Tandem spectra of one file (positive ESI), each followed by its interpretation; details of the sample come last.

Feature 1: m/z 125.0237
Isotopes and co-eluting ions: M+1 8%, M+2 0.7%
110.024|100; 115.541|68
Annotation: Ion formula probably C6H5O3+. May be an in-source fragment. Much of the strong signal is not assigned to this ion. tR 1.3 min. Collision energy 15.

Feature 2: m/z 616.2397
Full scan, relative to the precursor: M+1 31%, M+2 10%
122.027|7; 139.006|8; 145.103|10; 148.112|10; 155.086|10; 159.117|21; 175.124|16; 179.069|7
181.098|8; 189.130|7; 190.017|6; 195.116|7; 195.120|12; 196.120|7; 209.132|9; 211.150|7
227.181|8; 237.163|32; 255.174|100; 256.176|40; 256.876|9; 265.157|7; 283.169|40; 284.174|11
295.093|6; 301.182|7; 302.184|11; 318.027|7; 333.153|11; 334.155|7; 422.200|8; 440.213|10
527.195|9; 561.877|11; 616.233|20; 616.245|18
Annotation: By mass alone: 159.117 C12H15+, 155.086 C12H11+, 148.112 C10H14N+. tR 1.9 min. Collision energy 15.

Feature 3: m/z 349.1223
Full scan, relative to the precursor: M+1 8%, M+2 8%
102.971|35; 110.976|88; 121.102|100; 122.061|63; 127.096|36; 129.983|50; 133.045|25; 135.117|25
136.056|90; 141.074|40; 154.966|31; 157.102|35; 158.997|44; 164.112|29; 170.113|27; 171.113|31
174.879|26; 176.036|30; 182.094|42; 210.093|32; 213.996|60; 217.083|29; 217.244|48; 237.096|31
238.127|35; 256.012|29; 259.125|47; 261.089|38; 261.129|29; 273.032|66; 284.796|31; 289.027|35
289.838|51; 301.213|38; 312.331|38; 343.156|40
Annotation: By mass alone: 157.102 C12H13+, 135.117 C10H15+, 122.061 C7H8NO+, 121.102 C9H13+. tR 5.5 min. Collision energy 15.

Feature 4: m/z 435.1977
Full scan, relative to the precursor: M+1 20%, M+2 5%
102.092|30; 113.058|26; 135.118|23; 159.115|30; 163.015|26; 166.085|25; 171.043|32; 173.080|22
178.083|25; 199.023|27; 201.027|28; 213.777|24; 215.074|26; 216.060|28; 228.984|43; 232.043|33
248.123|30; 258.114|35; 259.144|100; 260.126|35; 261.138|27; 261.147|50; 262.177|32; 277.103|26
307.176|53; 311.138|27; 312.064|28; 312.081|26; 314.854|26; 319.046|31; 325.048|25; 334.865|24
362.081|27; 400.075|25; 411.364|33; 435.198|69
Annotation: Tentative formulas, best first: C18H31N2O10+ 0.15. By mass alone: 135.118 C10H15+, 102.092 C5H12NO+. tR 6.0 min. Collision energy 15.

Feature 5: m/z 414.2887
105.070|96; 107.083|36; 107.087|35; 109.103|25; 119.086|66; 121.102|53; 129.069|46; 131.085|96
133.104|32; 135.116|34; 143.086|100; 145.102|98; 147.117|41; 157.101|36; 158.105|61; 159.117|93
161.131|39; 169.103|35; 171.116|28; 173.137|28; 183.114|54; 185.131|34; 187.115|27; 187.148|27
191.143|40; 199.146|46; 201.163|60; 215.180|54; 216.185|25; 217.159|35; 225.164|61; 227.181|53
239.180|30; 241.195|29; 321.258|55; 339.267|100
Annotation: By mass alone: 159.117 C12H15+, 147.117 C11H15+, 145.102 C11H13+, 143.086 C11H11+, 121.102 C9H13+, 119.086 C9H11+, 109.103 C8H13+, 105.070 C8H9+. tR 7.1 min. Collision energy 15.

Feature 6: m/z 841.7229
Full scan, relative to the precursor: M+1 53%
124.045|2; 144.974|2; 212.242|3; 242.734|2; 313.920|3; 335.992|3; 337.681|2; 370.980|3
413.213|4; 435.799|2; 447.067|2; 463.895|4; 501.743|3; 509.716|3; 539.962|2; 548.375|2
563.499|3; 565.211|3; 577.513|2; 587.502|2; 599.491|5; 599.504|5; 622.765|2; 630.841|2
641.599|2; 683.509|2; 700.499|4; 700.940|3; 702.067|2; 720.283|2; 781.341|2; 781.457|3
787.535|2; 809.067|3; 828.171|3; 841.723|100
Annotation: Ion formula probably C52H98NaO6+. This ion alone may not settle the call. tR 13.1 min. Collision energy 15.

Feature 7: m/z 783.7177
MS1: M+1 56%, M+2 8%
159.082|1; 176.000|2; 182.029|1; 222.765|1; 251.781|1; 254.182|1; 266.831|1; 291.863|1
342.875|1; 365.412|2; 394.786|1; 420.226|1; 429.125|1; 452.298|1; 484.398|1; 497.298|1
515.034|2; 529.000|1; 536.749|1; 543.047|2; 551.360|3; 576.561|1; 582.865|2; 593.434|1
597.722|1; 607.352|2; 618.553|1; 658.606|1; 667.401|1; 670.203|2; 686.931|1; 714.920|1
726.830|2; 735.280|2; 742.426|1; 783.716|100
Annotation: Ion formula probably C47H95N2O6+. This ion alone may not settle the call. tR 13.1 min. Collision energy 15.

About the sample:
MS platform: Waters SYNAPT G2-S
